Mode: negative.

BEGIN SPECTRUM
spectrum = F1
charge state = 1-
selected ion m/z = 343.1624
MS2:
87.0571[0.942] (C3H7N2O-)
88.0410[1.000] (C3H6NO2-)
91.9924[0.669]
97.0417[0.204] (C4H5N2O-)
108.9007[0.149]
113.0742[0.202]
115.0894[0.306]
129.0693[0.177]
140.0855[0.197]
186.1266[0.371]
240.8097[0.162]
271.8663[0.170]
303.0831[0.182]
343.1645[0.708] (precursor)
END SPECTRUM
Tentative composition C14H23N4O6-. This scan alone may not settle the call. (p = 0.70). tR 2.5 min. CE 53.
Candidates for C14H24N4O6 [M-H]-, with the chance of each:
  0.27 CC(=O)NC(C)C(=O)NC(C)C(=O)NC(C)C(=O)NC(C)C(=O)O
  0.73 something else

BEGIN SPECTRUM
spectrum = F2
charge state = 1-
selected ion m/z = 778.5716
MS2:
59.0138[1.000] (C2H3O2-)
71.0141[0.286] (C3H3O2-)
72.9937[0.070] (C2HO3-)
76.0053[0.050]
87.8725[0.050]
91.9908[0.109]
225.2235[0.133] (C15H29O-)
255.2317[0.057]
731.7577[0.063]
732.5659[0.525] (C40H78NO10- loss of CH2O2)
END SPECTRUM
Tentative composition C41H80NO12-. (p = 0.81). tR 2.2 min. CE 53.

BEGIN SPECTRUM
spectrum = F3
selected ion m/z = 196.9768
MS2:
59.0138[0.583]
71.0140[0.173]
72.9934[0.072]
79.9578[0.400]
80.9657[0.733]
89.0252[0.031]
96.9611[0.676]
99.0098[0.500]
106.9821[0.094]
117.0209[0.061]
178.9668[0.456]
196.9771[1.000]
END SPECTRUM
Neutral losses: H2O to 178.9668. By mass alone: 72.9934 C2HO3-, 71.0140 C3H3O2-, 59.0138 C2H3O2-. No confident formula. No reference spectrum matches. tR 2.4 min. CE 53.

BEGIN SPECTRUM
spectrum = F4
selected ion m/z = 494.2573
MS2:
79.9577[1.000]
80.9657[0.086] (HO3S-)
91.9909[0.066]
106.9822[0.073]
124.0089[0.065]
192.0284[0.031]
321.2183[0.036]
461.2047[0.032]
494.2582[0.646] (precursor)
END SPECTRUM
C26H40NO6S-; most likely C26H41NO6S as [M-H]-. No structure assigned. Class: Steroids and steroid derivatives. (p = 0.87). tR 2.5 min. CE 53.
Candidates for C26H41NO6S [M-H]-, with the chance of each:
  0.06 CC(=CCC(=O)NCCS(=O)(=O)O)C1CCC2C3C(O)CC4CC(=O)CCC4(C)C3CCC12C
  0.04 CC(CCC(=O)NCCS(=O)(=O)O)C1CCC2C3C=CC4CC(=O)CCC4(C)C3CC(O)C12C (in silico)
  0.90 something else

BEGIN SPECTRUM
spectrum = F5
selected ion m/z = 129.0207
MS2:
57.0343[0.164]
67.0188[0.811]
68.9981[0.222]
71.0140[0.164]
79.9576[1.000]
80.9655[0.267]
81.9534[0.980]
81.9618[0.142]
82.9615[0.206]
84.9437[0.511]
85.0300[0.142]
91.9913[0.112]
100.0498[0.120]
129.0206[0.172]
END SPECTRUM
Reads as inorganic or metal-containing ion. This scan alone may not settle the call. (p = 0.78). tR 2.1 min. CE 53.

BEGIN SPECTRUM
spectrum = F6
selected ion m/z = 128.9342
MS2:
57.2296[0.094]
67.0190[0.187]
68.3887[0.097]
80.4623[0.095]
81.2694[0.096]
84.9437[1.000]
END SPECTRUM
Reads as inorganic or metal-containing ion. This scan alone may not settle the call. (p = 0.78) The spectrum may be mixed. tR 2.3 min. CE 53.

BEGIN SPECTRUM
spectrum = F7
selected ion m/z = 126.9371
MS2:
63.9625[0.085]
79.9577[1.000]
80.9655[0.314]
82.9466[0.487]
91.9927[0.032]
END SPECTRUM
Reads as inorganic or metal-containing ion. (p = 0.80) The spectrum may be mixed. tR 2.2 min. CE 53.

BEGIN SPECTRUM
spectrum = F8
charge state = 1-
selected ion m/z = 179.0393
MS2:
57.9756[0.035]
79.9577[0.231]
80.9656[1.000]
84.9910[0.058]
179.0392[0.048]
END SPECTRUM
Reads as inorganic or metal-containing ion. (p = 0.80). tR 2.3 min. CE 53.

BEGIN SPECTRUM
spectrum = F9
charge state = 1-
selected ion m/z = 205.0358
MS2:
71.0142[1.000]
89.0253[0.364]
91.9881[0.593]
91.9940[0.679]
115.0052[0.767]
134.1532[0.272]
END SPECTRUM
Tentative composition C7H9O7-. Some main peaks are unassigned, so the spectrum may be mixed. tR 2.4 min. CE 53.

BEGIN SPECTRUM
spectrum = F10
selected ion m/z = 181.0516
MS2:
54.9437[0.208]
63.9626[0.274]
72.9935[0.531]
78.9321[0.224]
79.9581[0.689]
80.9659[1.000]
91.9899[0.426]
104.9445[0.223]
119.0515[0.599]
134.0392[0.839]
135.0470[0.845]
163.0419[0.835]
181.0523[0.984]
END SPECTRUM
Neutral losses: H2O to 163.0419, CH2O2 to 135.0470. By mass alone: 72.9935 C2HO3-. No confident formula. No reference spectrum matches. tR 2.3 min. CE 53.

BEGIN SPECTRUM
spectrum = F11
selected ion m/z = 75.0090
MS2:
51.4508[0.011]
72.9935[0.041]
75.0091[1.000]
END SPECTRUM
Composition C2H3O3-; not identified further. This scan alone may not settle the call. tR 2.2 min. CE 53.

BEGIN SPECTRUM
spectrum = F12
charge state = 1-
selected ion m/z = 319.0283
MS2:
65.1743[0.031]
65.1858[0.038]
65.4523[0.034]
68.0546[0.034]
68.9958[1.000] (CF3-)
112.4560[0.037]
112.9870[0.110]
130.2951[0.037]
206.4578[0.042]
206.4781[0.040]
END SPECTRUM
Tentative composition C9H10F3O9-. This ion alone may not settle the call. (p = 0.85). tR 2.2 min. CE 53.

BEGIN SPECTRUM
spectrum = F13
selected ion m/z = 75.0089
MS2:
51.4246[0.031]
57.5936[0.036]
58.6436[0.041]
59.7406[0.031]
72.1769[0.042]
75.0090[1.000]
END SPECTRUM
Composition C2H3O3-; not identified further. This scan alone may not settle the call. tR 2.6 min. CE 53.

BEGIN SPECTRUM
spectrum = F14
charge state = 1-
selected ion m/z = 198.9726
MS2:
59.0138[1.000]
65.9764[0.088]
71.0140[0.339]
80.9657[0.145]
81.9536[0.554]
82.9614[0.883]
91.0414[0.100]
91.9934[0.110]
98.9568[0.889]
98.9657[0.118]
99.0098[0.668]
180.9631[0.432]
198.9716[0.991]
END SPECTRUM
Neutral losses: H2O to 180.9631. No confident formula. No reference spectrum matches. tR 2.4 min. CE 53.

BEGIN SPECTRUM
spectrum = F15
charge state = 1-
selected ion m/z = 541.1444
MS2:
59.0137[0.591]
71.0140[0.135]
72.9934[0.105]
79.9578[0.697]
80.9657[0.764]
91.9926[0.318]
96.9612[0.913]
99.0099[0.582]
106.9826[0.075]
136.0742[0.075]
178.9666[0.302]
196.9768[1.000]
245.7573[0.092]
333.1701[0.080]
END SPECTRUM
By mass alone: 72.9934 C2HO3-, 71.0140 C3H3O2-, 59.0137 C2H3O2-. No confident formula. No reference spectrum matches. tR 2.5 min. CE 53.

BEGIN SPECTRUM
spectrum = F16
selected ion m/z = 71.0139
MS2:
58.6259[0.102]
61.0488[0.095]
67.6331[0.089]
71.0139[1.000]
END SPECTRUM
Composition C3H3O2-; not identified further. Possibly formed in the source. tR 2.3 min. CE 53.

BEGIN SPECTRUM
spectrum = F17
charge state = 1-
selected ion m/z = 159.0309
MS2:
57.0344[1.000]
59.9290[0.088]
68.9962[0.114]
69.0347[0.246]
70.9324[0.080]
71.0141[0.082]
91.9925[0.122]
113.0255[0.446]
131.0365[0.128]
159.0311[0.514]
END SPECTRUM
Neutral losses: CO to 131.0365, CH2O2 to 113.0255. By mass alone: 71.0141 C3H3O2-, 69.0347 C4H5O-, 57.0344 C3H5O-. No confident formula. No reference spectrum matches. tR 2.5 min. CE 53.

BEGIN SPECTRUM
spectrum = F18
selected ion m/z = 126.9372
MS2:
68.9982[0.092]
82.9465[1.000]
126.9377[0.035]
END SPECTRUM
Reads as inorganic or metal-containing ion. This scan alone may not settle the call. (p = 0.78). tR 2.6 min. CE 53.

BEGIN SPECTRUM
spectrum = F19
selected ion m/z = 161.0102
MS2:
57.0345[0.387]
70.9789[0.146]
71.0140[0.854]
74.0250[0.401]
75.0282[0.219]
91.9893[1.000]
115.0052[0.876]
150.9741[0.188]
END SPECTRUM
Neutral losses: CH2O2 to 115.0052. By mass alone: 71.0140 C3H3O2-, 57.0345 C3H5O-. No confident formula. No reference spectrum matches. tR 2.4 min. CE 53.

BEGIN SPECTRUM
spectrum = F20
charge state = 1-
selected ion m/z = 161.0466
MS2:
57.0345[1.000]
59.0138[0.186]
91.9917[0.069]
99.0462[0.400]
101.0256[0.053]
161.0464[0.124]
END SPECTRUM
By mass alone: 59.0138 C2H3O2-, 57.0345 C3H5O-. No confident formula. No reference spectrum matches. tR 2.2 min. CE 53.

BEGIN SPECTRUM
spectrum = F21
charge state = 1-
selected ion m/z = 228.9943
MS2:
68.9958[1.000] (CF3- loss of C3H3F3O4)
112.9870[0.325]
182.9897[0.088] (C3HF6O2- loss of CH2O2)
END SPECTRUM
Tentative composition C4H3F6O4-. (p = 0.84). tR 2.4 min. CE 53.

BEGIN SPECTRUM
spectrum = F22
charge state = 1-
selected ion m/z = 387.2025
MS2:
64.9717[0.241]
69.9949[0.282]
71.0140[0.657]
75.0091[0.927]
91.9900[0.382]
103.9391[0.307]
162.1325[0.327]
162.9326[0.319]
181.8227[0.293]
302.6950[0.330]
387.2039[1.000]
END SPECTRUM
Composition C19H31O8-; not identified further. This scan alone may not settle the call. tR 2.4 min. CE 53.

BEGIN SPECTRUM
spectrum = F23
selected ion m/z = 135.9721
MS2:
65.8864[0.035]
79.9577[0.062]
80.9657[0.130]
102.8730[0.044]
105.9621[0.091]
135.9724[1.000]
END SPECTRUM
Reads as inorganic or metal-containing ion. (p = 0.65). tR 2.2 min. CE 53.

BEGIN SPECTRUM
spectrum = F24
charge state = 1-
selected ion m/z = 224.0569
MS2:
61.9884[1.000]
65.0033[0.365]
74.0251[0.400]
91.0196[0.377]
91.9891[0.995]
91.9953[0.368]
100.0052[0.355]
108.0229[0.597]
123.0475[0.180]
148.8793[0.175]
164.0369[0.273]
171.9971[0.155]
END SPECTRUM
Neutral losses: C2H4O2 to 164.0369. By mass alone: 74.0251 C2H4NO2-. Often a marker: 74.0251 (glycinate); isomers are possible. No confident formula. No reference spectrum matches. tR 2.2 min. CE 53.

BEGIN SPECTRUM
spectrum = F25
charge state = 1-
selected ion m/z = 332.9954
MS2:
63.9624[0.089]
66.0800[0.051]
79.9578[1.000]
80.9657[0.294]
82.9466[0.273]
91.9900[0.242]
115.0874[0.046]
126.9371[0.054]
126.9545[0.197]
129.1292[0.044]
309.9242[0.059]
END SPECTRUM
Reads as inorganic or metal-containing ion. (p = 0.80). tR 2.2 min. CE 53.

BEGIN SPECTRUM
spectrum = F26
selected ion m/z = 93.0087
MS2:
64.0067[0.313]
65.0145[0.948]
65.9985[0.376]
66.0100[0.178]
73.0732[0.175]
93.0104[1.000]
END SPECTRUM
Neutral losses: HCN to 65.9985, CO to 65.0145. No confident formula. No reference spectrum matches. tR 2.4 min. CE 53.

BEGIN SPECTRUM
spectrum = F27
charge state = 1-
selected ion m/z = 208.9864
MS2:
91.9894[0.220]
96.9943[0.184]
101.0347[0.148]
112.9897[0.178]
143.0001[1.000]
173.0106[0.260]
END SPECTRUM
Tentative composition C6H6ClO6-. This ion alone may not settle the call. tR 2.1 min. CE 53.

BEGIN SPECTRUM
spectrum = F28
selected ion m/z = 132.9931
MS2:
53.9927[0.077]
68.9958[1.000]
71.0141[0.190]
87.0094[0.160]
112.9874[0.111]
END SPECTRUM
By mass alone: 71.0141 C3H3O2-. No confident formula. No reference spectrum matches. The spectrum may be mixed. tR 2.4 min. CE 53.

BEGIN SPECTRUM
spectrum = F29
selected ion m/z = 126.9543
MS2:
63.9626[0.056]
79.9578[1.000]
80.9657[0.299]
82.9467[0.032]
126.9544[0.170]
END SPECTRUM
Reads as inorganic or metal-containing ion. (p = 0.80). tR 2.1 min. CE 53.

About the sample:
Source: Mus musculus
Instrument: Thermo Q Exactive Orbitrap
Material: duodenum intestinal content
Treatment: vehicle (saline)
Time: 4 h after injection
Sample metadata: treatment group: Vehicle; sample source: Intestinal content; chromatography: HILIC; Merck SeQuant ZIC-HILIC (150 x 2.1 mm, 5 µm)
Project: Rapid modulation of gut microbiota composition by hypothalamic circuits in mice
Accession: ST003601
